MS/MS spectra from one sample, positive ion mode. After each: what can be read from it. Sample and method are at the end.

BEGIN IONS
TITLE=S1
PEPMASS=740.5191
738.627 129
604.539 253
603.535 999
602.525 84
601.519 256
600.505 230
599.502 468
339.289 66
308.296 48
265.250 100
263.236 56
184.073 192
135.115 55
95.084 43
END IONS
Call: Tentative composition C41H75NO8P+. RT 503 s.
Peaks: 95.084: C7H11+ | 135.115: C10H15+ | 263.236: C18H31O+ | 265.250: C18H33O+ | 599.502: C39H67O4+ (C2H8NO4P lost) | 601.519: C39H69O4+ (C2H6NO4P lost) | 603.535: C39H71O4+ (C2H4NO4P lost)

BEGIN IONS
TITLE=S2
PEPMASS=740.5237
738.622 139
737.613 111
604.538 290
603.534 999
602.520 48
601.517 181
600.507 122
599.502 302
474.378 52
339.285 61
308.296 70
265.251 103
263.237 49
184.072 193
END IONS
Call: Tentative composition C41H75NO8P+. RT 510 s.
Peaks: 184.072: C5H15NO4P+ | 263.237: C18H31O+ | 265.251: C18H33O+ | 339.285: C21H39O3+ | 599.502: C39H67O4+ (C2H8NO4P lost) | 601.517: C39H69O4+ (C2H6NO4P lost) | 603.534: C39H71O4+ (C2H4NO4P lost)

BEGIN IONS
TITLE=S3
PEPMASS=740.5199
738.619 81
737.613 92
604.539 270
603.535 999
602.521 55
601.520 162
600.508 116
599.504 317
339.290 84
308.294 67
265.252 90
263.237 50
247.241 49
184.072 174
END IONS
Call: The ion is C39H76NNaO8P+. This ion alone may not settle the call. RT 511 s.

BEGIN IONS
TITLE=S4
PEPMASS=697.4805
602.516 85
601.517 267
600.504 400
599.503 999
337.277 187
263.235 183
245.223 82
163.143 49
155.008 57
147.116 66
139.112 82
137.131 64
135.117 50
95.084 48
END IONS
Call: Tentatively the lipid PA 36:4 (C39H69O8P, [M+H]+). RT 520 s.
Peaks: 95.084: C7H11+ | 137.131: C10H17+ | 147.116: C11H15+ | 245.223: C18H29+ | 263.235: C18H31O+ | 599.503: C39H67O4+ (H3PO4 lost) | 601.517: C39H69O4+ (HO4P lost)

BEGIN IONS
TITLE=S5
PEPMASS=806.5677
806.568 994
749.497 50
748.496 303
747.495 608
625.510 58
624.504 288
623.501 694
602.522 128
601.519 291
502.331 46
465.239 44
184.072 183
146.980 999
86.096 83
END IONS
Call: Tentative composition C44H82NNaO8P+. RT 521 s.
Peaks: 86.096: C5H12N+ | 146.980: C2H5NaO4P+ | 601.519: C39H69O4+ | 806.568: precursor

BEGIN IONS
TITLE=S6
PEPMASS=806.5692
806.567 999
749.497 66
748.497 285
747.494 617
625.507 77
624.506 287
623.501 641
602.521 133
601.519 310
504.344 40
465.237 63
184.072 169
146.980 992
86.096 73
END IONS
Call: Tentative composition C44H82NNaO8P+. Likely class: Glycerophospholipids. RT 523 s.
Peaks: 86.096: C5H12N+ | 146.980: C2H5NaO4P+ | 465.237: C23H39NaO6P+ | 601.519: C39H69O4+ | 747.494: C41H73NaO8P+ (C3H9N lost) | 806.567: precursor

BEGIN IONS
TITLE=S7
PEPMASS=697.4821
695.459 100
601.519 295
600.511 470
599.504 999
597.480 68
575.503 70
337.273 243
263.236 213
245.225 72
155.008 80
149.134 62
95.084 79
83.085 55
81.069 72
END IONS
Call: Tentatively the lipid PA 36:4 (C39H69O8P, [M+H]+). RT 533 s.
Peaks: 81.069: C6H9+ | 83.085: C6H11+ | 95.084: C7H11+ | 155.008: C3H8O5P+ | 245.225: C18H29+ | 263.236: C18H31O+ | 337.273: C21H37O3+ | 575.503: C37H67O4+ (C2H3O4P lost) | 597.480: C39H65O4+ (H5O4P lost) | 599.504: C39H67O4+ (H3PO4 lost) | 601.519: C39H69O4+ (HO4P lost)

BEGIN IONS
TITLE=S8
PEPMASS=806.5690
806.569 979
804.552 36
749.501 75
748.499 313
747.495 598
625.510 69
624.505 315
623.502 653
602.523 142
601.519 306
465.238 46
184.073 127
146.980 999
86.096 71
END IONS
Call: Mass differences fit C3H9N to 747.495. Small ions: 86.096 C5H12N+. RT 534 s.

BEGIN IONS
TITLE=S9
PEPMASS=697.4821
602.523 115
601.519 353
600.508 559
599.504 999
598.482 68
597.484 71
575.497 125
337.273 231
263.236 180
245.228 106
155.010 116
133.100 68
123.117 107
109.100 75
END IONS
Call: Tentatively the lipid PA 36:4 (C39H69O8P, [M+H]+). RT 536 s.
Peaks: 109.100: C8H13+ | 123.117: C9H15+ | 133.100: C10H13+ | 155.010: C3H8O5P+ | 263.236: C18H31O+ | 337.273: C21H37O3+ | 575.497: C37H67O4+ (C2H3O4P lost) | 597.484: C39H65O4+ (H5O4P lost) | 599.504: C39H67O4+ (H3PO4 lost) | 601.519: C39H69O4+ (HO4P lost)

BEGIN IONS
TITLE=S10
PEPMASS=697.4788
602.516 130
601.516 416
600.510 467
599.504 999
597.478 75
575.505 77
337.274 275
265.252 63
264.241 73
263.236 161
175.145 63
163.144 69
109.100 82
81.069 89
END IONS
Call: The ion is C39H70O8P+. RT 538 s.

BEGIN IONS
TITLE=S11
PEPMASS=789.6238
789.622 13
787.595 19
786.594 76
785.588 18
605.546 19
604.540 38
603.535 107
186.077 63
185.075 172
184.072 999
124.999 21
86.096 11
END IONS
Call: Likely the lipid PC 36:1 (C44H86NO8P, [M+H]+). The selected precursor is its M+1 isotope peak. RT 550 s.

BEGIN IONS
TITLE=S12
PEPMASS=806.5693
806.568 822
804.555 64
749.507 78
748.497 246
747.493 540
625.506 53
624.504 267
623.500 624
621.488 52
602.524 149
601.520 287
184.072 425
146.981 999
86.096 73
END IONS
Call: Tentative composition C44H82NNaO8P+. Likely class: Glycerophospholipids. RT 554 s.
Peaks: 86.096: C5H12N+ | 146.981: C2H5NaO4P+ | 747.493: C41H73NaO8P+ (C3H9N lost) | 749.507: C41H75NaO8P+ (C3H7N lost) | 806.568: precursor

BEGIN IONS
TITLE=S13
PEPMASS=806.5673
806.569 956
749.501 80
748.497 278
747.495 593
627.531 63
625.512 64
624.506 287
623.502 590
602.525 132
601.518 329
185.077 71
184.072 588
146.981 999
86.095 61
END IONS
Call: The ion is C46H81NO8P+. RT 556 s.
Peaks: 86.095: C5H12N+ | 184.072: C5H15NO4P+ | 601.518: C39H69O4+ | 623.502: C41H67O4+ (C5H14NO4P lost) | 627.531: C41H71O4+ (C5H10NO4P lost) | 747.495: C43H72O8P+ (C3H9N lost) | 806.569: precursor

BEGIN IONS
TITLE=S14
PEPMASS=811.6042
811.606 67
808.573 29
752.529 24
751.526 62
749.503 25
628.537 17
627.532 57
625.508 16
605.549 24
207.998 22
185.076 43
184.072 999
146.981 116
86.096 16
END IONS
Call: Likely the lipid PC 38:4 (C46H84NO8P, [M+H]+). The selected precursor is its M+1 isotope peak. RT 560 s.

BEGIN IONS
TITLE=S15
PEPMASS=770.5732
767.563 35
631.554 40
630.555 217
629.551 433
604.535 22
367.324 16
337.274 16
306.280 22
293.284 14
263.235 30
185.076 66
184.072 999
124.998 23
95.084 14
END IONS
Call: The ion is C43H81NO8P+. This scan alone may not settle the call. RT 562 s.
Peaks: 184.072: C5H15NO4P+ | 630.555: C37H77NO4P+ (C6H4O4 lost)

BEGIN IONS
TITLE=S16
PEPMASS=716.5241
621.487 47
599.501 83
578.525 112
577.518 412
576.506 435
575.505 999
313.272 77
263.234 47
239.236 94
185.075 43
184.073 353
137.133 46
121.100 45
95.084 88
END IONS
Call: Tentative composition C39H75NO8P+. This scan alone may not settle the call. RT 566 s.
Peaks: 95.084: C7H11+ | 121.100: C9H13+ | 239.236: C16H31O+ | 263.234: C18H31O+ | 313.272: C19H37O3+ | 577.518: C37H69O4+ (C2H6NO4P lost)

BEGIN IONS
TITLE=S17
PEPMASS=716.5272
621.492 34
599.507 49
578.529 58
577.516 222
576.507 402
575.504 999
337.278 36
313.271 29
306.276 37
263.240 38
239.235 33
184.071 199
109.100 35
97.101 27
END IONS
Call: The ion is C39H75NO8P+. RT 570 s.

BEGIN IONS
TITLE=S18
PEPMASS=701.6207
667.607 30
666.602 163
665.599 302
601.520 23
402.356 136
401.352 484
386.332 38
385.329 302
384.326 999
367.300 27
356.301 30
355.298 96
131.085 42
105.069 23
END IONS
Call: Tentative composition C44H81N2O4+. RT 574 s.
Chance of each structure for C44H80N2O4 [M+H]+: 0.28 CCCCCCC(O)CCCCCCCCCCC(=O)NCc1cccc(CNC(=O)CCCCCCCCCCC(O)CCCCCC)c1 | 0.17 CCCCCCC(O)CCCCCCCCCCC(=O)NCc1ccc(CNC(=O)CCCCCCCCCCC(O)CCCCCC)cc1 | 0.03 CCCCCCCC(O)CCCCCCCCCC(=O)NCc1cccc(CNC(=O)CCCCCCCCCC(O)CCCCCCC)c1 | 0.52 something else
Peaks: 131.085: C10H11+ | 355.298: C25H39O+ | 384.326: C26H42NO+ | 401.352: C26H45N2O+

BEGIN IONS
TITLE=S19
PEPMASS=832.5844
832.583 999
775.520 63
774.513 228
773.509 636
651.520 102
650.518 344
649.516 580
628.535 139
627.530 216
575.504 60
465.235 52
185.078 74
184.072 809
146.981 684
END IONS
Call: Tentative composition C46H84NNaO8P+. Likely class: Glycerophospholipids. RT 577 s.
Peaks: 146.981: C2H5NaO4P+ | 773.509: C43H75NaO8P+ (C3H9N lost) | 775.520: C43H77NaO8P+ (C3H7N lost) | 832.583: precursor

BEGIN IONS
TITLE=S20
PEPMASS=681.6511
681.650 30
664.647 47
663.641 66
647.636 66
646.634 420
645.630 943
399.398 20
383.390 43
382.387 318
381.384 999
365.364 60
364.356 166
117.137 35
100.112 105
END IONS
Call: [M+H]+ of C42H84N2O4; a weak lead is CCCCCCC(O)CCCCCCCCCCC(=O)NCCCCCCNC(=O)CCCCCCCCCCC(O)CCCCCC or something close to it. RT 579 s.
Chance of each structure for C42H84N2O4 [M+H]+: 0.51 CCCCCCC(O)CCCCCCCCCCC(=O)NCCCCCCNC(=O)CCCCCCCCCCC(O)CCCCCC | 0.04 CCCCCCCCC(O)CCCCCCCCC(=O)NCCCCCCNC(=O)CCCCCCCCC(O)CCCCCCCC | 0.45 something else
Peaks: 100.112: C6H14N+ | 364.356: C24H46NO+ | 381.384: C24H49N2O+ | 663.641: C42H83N2O3+ (H2O lost) | 681.650: precursor

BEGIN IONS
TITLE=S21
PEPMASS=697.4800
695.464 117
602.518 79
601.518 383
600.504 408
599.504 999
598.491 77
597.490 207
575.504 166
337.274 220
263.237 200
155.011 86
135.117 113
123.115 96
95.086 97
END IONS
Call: Tentatively the lipid PA 36:4 (C39H69O8P, [M+H]+). RT 590 s.
Peaks: 95.086: C7H11+ | 123.115: C9H15+ | 263.237: C18H31O+ | 575.504: C37H67O4+ (C2H3O4P lost) | 599.504: C39H67O4+ (H3PO4 lost) | 601.518: C39H69O4+ (HO4P lost)

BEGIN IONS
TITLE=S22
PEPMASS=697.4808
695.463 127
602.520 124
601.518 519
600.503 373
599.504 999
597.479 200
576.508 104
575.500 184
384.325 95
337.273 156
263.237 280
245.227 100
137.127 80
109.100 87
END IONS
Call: Tentatively the lipid PA 36:4 (C39H69O8P, [M+H]+). RT 592 s.
Peaks: 109.100: C8H13+ | 263.237: C18H31O+ | 337.273: C21H37O3+ | 575.500: C37H67O4+ (C2H3O4P lost) | 597.479: C39H65O4+ (H5O4P lost) | 599.504: C39H67O4+ (H3PO4 lost) | 601.518: C39H69O4+ (HO4P lost)

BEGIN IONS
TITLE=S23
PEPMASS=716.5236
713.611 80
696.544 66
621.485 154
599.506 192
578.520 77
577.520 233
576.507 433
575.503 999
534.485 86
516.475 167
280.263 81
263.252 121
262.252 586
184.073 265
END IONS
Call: The ion is C39H75NO8P+. Likely class: Glycerophospholipids. This scan alone may not settle the call. RT 595 s.
Peaks: 262.252: C18H32N+ | 280.263: C18H34NO+ | 516.475: C34H62NO2+ | 534.485: C34H64NO3+ (C5H11O5P lost) | 575.503: C37H67O4+ (C2H8NO4P lost) | 621.485: C34H70O7P+ (C5H5NO lost)

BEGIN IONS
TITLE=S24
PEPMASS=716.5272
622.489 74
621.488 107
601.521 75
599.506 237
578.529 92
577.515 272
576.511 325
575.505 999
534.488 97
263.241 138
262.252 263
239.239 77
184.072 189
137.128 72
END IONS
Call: The ion is C39H75NO8P+. This scan alone may not settle the call. RT 596 s.

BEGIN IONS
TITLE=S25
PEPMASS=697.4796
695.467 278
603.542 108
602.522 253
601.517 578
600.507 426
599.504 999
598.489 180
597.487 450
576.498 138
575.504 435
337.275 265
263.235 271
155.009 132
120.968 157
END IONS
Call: Ion C39H70O8P+, likely [M+H]+ of C39H69O8P; structure open. This scan alone may not settle the call. RT 619 s.
Peaks: 120.968: C2H2O4P+ | 155.009: C3H8O5P+ | 263.235: C18H31O+ | 575.504: C37H67O4+ (C2H3O4P lost) | 597.487: C39H65O4+ (H5O4P lost) | 599.504: C39H67O4+ (H3PO4 lost) | 601.517: C39H69O4+ (HO4P lost)

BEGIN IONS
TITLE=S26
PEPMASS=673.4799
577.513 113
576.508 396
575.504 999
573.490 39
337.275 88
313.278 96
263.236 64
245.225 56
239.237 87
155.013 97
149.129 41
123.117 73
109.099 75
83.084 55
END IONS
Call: The ion is C37H70O8P+. RT 622 s.

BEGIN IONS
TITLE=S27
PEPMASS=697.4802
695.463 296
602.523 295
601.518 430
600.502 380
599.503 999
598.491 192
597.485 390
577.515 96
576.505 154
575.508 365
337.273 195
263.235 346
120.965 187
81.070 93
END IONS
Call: Tentatively the lipid PA 36:4 (C39H69O8P, [M+H]+). RT 623 s.
Peaks: 81.070: C6H9+ | 263.235: C18H31O+ | 337.273: C21H37O3+ | 577.515: C37H69O4+ (C2HO4P lost) | 597.485: C39H65O4+ (H5O4P lost) | 599.503: C39H67O4+ (H3PO4 lost) | 601.518: C39H69O4+ (HO4P lost)

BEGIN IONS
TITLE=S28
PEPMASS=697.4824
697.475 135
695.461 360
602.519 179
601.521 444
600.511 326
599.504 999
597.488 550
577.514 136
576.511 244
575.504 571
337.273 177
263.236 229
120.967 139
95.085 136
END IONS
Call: Tentative composition C39H70O8P+. RT 626 s.

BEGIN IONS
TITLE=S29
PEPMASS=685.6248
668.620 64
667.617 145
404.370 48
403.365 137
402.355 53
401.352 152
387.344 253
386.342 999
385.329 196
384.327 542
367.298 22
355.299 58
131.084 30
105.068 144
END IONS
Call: Tentative composition C44H81N2O3+. RT 665 s.

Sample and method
Source given for the study: food metagenome
MS platform: maXis
Sample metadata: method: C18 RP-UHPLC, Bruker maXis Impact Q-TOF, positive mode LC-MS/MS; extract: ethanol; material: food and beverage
Study: Global Foodomics dataset 3500
MassIVE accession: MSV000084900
